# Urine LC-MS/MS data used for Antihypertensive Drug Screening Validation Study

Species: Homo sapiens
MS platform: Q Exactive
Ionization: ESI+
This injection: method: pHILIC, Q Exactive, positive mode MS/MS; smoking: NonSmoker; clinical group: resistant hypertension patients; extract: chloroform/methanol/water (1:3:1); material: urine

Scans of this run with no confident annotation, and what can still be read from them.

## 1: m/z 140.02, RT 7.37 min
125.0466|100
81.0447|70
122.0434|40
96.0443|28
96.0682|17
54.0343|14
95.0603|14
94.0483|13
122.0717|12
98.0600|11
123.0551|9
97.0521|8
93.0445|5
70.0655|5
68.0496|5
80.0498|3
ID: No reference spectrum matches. Formula: undetermined.

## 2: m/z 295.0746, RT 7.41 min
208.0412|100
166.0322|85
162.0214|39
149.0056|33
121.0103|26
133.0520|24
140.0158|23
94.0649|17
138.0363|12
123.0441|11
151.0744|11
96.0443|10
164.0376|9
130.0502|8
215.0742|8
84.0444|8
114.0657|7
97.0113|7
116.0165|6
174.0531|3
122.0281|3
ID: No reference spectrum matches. Formula: undetermined. By mass alone: 130.0502 C5H8NO3+, 123.0441 C7H7O2+, 96.0443 C5H6NO+, 94.0649 C6H8N+, 84.0444 C4H6NO+.

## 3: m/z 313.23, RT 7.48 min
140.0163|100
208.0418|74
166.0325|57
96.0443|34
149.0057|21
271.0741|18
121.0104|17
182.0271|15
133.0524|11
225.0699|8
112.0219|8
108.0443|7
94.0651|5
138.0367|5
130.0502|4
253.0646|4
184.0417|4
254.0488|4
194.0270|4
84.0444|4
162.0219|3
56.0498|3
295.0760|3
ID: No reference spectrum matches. Formula: undetermined. By mass alone: 108.0443 C6H6NO+, 96.0443 C5H6NO+.

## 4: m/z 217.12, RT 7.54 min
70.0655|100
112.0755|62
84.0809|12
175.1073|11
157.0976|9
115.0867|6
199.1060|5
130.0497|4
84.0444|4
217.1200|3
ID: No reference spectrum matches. Formula: undetermined. By mass alone: 157.0976 C7H13N2O2+, 115.0867 C5H11N2O+, 112.0755 C6H10NO+, 84.0809 C5H10N+, 70.0655 C4H8N+. Often a marker: 70.0655 (proline immonium); isomers are possible.

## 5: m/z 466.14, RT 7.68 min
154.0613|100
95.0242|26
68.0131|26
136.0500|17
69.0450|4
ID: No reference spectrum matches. Formula: undetermined. By mass alone: 154.0613 C6H8N3O2+, 95.0242 C4H3N2O+, 68.0131 C3H2NO+.

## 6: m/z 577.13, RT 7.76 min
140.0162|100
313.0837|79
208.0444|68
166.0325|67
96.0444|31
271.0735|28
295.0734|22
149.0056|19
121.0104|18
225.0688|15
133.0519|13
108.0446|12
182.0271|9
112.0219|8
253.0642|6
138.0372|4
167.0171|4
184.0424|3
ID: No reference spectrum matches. Formula: undetermined. By mass alone: 108.0446 C6H6NO+, 96.0444 C5H6NO+.

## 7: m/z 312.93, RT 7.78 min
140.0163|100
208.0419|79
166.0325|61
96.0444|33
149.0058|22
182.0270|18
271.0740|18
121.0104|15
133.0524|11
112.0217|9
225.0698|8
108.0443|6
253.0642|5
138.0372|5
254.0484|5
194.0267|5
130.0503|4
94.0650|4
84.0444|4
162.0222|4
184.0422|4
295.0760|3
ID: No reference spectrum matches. Formula: undetermined. By mass alone: 108.0443 C6H6NO+, 96.0444 C5H6NO+.

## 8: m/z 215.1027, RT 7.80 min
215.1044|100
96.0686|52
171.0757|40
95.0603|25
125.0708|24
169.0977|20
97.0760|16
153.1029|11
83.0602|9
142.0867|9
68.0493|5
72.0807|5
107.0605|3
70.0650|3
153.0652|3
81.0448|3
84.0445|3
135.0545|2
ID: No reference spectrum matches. Formula: undetermined. By mass alone: 169.0977 C8H13N2O2+, 142.0867 C7H12NO2+, 125.0708 C6H9N2O+, 107.0605 C6H7N2+, 97.0760 C5H9N2+, 95.0603 C5H7N2+, 84.0445 C4H6NO+, 83.0602 C4H7N2+, 81.0448 C4H5N2+, 72.0807 C4H10N+, 70.0650 C4H8N+, 68.0493 C4H6N+.

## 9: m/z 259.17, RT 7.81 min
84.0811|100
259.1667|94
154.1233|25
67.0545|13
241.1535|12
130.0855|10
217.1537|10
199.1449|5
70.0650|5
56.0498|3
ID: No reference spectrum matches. Formula: undetermined. By mass alone: 84.0811 C5H10N+, 67.0545 C5H7+. Often a marker: 84.0811 (lysine or pipecolate immonium); isomers are possible.

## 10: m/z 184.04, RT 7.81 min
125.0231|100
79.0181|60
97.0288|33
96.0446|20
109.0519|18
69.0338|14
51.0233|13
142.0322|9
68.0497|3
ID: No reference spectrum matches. Formula: undetermined. By mass alone: 51.0233 C4H3+.

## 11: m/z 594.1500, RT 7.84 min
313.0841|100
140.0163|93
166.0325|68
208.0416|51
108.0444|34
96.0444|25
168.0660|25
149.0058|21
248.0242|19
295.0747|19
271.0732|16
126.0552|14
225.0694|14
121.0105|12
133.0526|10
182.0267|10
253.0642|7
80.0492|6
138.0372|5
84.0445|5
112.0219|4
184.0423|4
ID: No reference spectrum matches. Formula: undetermined. By mass alone: 168.0660 C8H10NO3+, 126.0552 C6H8NO2+, 108.0444 C6H6NO+, 96.0444 C5H6NO+, 80.0492 C5H6N+.

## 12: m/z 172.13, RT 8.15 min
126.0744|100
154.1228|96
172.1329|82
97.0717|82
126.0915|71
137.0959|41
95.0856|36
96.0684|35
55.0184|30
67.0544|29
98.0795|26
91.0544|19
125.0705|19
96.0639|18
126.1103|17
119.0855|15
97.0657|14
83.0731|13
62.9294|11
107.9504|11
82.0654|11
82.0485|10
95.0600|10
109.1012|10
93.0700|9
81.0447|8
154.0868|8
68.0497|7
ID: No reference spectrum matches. Formula: undetermined. By mass alone: 126.0915 C7H12NO+.

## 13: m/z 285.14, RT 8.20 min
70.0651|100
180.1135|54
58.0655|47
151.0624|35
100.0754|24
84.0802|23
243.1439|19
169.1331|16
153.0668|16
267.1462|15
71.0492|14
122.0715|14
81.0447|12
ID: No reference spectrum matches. Formula: undetermined. By mass alone: 122.0715 C6H8N3+, 100.0754 C5H10NO+, 81.0447 C4H5N2+, 71.0492 C4H7O+, 70.0651 C4H8N+, 58.0655 C3H8N+. Often a marker: 70.0651 (proline immonium); isomers are possible.

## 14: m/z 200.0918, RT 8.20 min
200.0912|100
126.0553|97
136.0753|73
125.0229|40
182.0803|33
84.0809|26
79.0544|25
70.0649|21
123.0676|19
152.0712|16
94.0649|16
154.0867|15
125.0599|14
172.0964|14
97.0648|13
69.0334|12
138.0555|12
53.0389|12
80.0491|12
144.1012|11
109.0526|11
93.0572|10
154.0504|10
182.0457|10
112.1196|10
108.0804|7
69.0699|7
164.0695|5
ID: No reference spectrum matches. Formula: undetermined. By mass alone: 154.0867 C8H12NO2+, 154.0504 C7H8NO3+, 152.0712 C8H10NO2+, 138.0555 C7H8NO2+, 136.0753 C8H10NO+, 126.0553 C6H8NO2+, 125.0599 C7H9O2+, 108.0804 C7H10N+, 97.0648 C6H9O+, 94.0649 C6H8N+, 84.0809 C5H10N+, 80.0491 C5H6N+, 79.0544 C6H7+, 70.0649 C4H8N+, 69.0699 C5H9+, 69.0334 C4H5O+, 53.0389 C4H5+. Often a marker: 136.0753 (tyrosine immonium), 84.0809 (lysine or pipecolate immonium), 70.0649 (proline immonium); isomers are possible.

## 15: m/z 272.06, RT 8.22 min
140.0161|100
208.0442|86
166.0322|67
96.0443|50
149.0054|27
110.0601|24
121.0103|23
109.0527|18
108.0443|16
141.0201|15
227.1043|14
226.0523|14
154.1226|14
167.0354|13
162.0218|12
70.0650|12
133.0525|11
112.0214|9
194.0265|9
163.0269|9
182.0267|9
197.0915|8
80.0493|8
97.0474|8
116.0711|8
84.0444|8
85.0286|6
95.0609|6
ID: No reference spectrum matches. Formula: undetermined. By mass alone: 116.0711 C5H10NO2+, 110.0601 C6H8NO+, 108.0443 C6H6NO+, 96.0443 C5H6NO+, 85.0286 C4H5O2+, 84.0444 C4H6NO+, 80.0493 C5H6N+, 70.0650 C4H8N+.

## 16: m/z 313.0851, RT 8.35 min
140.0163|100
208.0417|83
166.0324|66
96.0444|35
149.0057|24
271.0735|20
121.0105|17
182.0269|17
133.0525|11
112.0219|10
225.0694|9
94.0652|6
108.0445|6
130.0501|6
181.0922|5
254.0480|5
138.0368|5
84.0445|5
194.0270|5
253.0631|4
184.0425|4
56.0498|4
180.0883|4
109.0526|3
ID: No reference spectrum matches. Formula: undetermined. By mass alone: 130.0501 C5H8NO3+, 108.0445 C6H6NO+, 96.0444 C5H6NO+, 94.0652 C6H8N+.

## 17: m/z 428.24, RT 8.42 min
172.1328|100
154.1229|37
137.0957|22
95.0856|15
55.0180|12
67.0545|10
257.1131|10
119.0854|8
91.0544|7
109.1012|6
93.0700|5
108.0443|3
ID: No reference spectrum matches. Formula: undetermined. By mass alone: 154.1229 C9H16NO+, 119.0854 C9H11+, 109.1012 C8H13+, 95.0856 C7H11+, 93.0700 C7H9+, 91.0544 C7H7+, 67.0545 C5H7+, 55.0180 C3H3O+.

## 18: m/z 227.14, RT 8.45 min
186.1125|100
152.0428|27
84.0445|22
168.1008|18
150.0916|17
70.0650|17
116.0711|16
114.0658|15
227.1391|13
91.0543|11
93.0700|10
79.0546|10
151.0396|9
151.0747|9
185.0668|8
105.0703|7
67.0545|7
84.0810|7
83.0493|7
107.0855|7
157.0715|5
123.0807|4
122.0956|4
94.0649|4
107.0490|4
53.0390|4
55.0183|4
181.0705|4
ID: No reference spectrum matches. Formula: undetermined. By mass alone: 150.0916 C9H12NO+, 116.0711 C5H10NO2+, 107.0855 C8H11+, 105.0703 C8H9+, 93.0700 C7H9+, 91.0543 C7H7+, 84.0810 C5H10N+, 84.0445 C4H6NO+, 83.0493 C5H7O+, 79.0546 C6H7+, 70.0650 C4H8N+, 67.0545 C5H7+. Often a marker: 84.0445 (glutamate or glutamine fragment), 70.0650 (proline immonium); isomers are possible.

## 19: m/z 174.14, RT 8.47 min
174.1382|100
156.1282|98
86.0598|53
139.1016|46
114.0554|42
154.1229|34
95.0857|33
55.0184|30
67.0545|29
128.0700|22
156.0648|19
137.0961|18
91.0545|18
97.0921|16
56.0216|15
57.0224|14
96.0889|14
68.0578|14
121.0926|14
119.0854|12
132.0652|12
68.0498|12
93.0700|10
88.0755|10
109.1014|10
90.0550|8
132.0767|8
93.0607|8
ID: Ion formula C9H18NO2+; adduct and structure open. Class: Carboxylic acids and derivatives. What was isolated is the M+2 isotope of that ion. Estimated probability 0.97.
